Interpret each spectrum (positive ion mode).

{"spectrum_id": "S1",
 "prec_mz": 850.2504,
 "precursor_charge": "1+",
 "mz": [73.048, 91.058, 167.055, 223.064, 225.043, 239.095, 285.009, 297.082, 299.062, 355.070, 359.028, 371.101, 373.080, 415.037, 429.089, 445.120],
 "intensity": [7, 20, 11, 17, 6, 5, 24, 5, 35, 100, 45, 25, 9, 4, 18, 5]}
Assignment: Reads as siloxane background ion. Retention 8.3 min.

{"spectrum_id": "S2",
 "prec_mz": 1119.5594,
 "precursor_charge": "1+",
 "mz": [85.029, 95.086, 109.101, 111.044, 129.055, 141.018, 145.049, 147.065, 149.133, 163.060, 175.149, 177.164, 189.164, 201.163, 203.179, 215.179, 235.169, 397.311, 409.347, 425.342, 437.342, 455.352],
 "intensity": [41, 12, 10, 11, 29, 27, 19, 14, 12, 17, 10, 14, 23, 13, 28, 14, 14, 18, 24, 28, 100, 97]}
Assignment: Assigned ions: 455.352 C30H47O3+, 437.342 C30H45O2+, 425.342 C29H45O2+, 203.179 C15H23+, 129.055 C6H9O3+, 85.029 C4H5O2+. Tentatively Lablaboside B, CC1OC(OC2C(OC3C(OC4CCC5(C)C(CCC6(C)C5CC=C5C7CC(C)(C)CCC7(C(=O)OC7OC(CO)C(O)C(O)C7O)CCC56C)C4(C)CO)OC(C(=O)O)C(O)C3O)OC(CO)C(O)C2O)C(O)C(O)C1O or a related isomer (C54H86O24, [M+H]+). Likely class: Prenol lipids. Retention 6.1 min.

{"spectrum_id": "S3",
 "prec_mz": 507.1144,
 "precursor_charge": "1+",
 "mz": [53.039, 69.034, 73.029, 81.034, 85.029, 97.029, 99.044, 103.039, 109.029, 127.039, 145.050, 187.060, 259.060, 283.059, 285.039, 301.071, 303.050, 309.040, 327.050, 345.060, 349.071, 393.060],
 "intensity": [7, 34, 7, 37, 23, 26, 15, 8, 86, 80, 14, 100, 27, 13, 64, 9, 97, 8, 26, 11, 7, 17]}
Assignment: Precursor loses C6H12O6 to 327.050. Fragments: 303.050 C15H11O7+, 187.060 C8H11O5+. Likely Quercetin-3-O-glucosyl-6''-acetate, CC(=O)OCC1OC(Oc2c(-c3ccc(O)c(O)c3)oc3cc(O)cc(O)c3c2=O)C(O)C(O)C1O or a close isomer (C23H22O13, [M+H]+). Retention 5.5 min.
Candidates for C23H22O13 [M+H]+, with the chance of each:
Quercetin-3-O-glucosyl-6''-acetate, CC(=O)OCC1OC(Oc2c(-c3ccc(O)c(O)c3)oc3cc(O)cc(O)c3c2=O)C(O)C(O)C1O (0.10)
something else (0.90)

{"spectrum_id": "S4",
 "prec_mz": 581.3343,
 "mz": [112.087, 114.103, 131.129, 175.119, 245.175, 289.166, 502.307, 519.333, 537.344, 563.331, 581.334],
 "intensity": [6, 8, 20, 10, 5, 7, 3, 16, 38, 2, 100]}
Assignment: Precursor loses CO2 to 537.344. Fragments with one fitting formula: 131.129 C5H15N4+. Retention 6.1 min.

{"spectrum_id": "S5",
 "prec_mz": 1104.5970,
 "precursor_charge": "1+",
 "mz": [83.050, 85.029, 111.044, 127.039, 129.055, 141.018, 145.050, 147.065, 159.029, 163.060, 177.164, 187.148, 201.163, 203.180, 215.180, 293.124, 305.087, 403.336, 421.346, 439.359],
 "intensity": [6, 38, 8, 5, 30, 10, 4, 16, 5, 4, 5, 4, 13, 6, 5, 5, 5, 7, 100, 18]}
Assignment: Tentative composition C54H90NO22+. This ion alone may not settle the call. Retention 5.6 min.

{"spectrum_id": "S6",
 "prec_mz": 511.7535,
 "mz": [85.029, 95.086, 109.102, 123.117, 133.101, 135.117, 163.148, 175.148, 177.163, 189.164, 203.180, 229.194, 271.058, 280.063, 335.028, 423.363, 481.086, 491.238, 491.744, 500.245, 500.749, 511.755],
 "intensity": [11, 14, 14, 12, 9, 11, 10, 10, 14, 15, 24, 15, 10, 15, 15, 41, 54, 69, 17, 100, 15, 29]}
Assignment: Fragments with one fitting formula: 123.117 C9H15+, 109.102 C8H13+, 95.086 C7H11+. Retention 6.8 min.

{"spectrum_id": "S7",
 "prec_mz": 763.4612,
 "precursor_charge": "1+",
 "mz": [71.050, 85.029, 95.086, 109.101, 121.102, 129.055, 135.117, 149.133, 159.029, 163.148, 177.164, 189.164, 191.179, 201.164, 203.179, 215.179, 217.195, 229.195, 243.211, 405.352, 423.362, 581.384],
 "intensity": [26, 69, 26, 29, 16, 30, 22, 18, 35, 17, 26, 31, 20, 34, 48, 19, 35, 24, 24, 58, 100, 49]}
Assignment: Assigned ions: 581.384 C36H53O6+, 423.362 C30H47O+, 405.352 C30H45+, 85.029 C4H5O2+. Tentative composition C42H67O12+. Retention 5.7 min.

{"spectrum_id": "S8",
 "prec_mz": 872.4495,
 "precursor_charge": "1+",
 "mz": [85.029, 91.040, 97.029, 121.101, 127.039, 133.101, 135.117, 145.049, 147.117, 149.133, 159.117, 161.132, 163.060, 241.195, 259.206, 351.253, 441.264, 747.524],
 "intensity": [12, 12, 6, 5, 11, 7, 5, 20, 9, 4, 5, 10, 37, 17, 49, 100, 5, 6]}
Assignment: Fragments with one fitting formula: 127.039 C6H7O3+, 91.040 C3H7O3+, 85.029 C4H5O2+. Retention 6.2 min.

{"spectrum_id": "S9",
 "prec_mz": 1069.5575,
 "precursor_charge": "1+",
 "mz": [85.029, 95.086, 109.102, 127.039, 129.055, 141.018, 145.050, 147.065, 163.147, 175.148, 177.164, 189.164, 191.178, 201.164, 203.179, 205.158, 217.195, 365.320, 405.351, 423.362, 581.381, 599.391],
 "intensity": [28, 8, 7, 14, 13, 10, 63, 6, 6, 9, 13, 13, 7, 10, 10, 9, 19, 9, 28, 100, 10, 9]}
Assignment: Fragment formulas: 423.362 C30H47O+, 405.351 C30H45+, 145.050 C6H9O4+. Likely Soyasaponin bg, CC1=C(O)C(=O)CC(OC2CC(C)(C)CC3C4=CCC5C6(C)CCC(OC7OC(C(=O)O)C(O)C(O)C7OC7OC(CO)C(O)C(O)C7OC7OC(C)C(O)C(O)C7O)C(C)(CO)C6CCC5(C)C4(C)CCC23C)O1 or a close isomer (C54H84O21, [M+H]+). Retention 6.0 min.
Candidates, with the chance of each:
Soyasaponin bg, CC1=C(O)C(=O)CC(OC2CC(C)(C)CC3C4=CCC5C6(C)CCC(OC7OC(C(=O)O)C(O)C(O)C7OC7OC(CO)C(O)C(O)C7OC7OC(C)C(O)C(O)C7O)C(C)(CO)C6CCC5(C)C4(C)CCC23C)O1 as [M+H]+ (0.20)
Primulic acid, CC1OC(OC2C(OC3CCC4(C)C(CCC5(C)C4CC=C4C6CC(C)(C)CCC6(CO)C(O)CC45C)C3(C)C)OC(C(=O)O)C(OC3OC(COC4OC(CO)C(O)C(O)C4O)C(O)C(O)C3O)C2O)C(O)C(O)C1O as [M+H-2H2O]+ (0.03)
something else (0.77)

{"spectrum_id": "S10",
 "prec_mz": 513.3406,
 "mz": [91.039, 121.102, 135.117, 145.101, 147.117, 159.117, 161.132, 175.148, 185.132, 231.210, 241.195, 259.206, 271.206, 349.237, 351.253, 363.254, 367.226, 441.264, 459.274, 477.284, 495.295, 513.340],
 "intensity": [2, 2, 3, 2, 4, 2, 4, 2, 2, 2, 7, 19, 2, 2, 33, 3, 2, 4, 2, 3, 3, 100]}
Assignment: Fragments with one fitting formula: 161.132 C12H17+, 147.117 C11H15+, 135.117 C10H15+. Candidate ion formulas, none certain: C28H49O8+ (score 0.27, explains 83%). Retention 6.4 min.

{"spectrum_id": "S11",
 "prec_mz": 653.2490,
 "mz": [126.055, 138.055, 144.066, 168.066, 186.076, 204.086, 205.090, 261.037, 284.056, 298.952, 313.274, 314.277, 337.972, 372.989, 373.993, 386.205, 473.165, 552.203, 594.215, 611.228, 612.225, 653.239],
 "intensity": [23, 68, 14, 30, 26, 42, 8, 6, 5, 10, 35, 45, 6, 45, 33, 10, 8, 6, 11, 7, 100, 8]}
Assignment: Fragments with one fitting formula: 168.066 C8H10NO3+, 138.055 C7H8NO2+, 126.055 C6H8NO2+. Retention 8.5 min.

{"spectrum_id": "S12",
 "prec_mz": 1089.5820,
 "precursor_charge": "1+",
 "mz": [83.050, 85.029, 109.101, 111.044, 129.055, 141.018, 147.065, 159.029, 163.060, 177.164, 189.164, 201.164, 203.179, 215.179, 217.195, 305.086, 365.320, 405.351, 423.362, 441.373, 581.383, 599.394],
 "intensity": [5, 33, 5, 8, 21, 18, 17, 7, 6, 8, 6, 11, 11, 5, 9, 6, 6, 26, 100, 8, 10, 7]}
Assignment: Fragment formulas: 423.362 C30H47O+, 405.351 C30H45+, 85.029 C4H5O2+. Tentatively CC1OC(OC2C(OC3C(OC4CCC5(C)C(CCC6(C)C5CC=C5C7CC(C)(C)CC(OC8OC(C)C(O)C(O)C8O)C7(C)CCC56C)C4(C)CO)OC(C(=O)O)C(O)C3O)OC(CO)C(O)C2O)C(O)C(O)C1O or a related isomer (C54H88O22, [M+H]+). Retention 5.7 min.

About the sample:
Organism: Dalea mollis
Instrument: Orbitrap Fusion
Study design: Survey of n-butanol extracts of many plant species and tissues (leaf, stem, flower) collected from a botanical garden, analysed by LC-MS/MS for plant peptides and metabolites. Each species and tissue is mostly a single extract, so the design does not support matched comparisons.
Setting: botanical garden, adult live plants
Data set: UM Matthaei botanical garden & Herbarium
Tags: Plant peptides
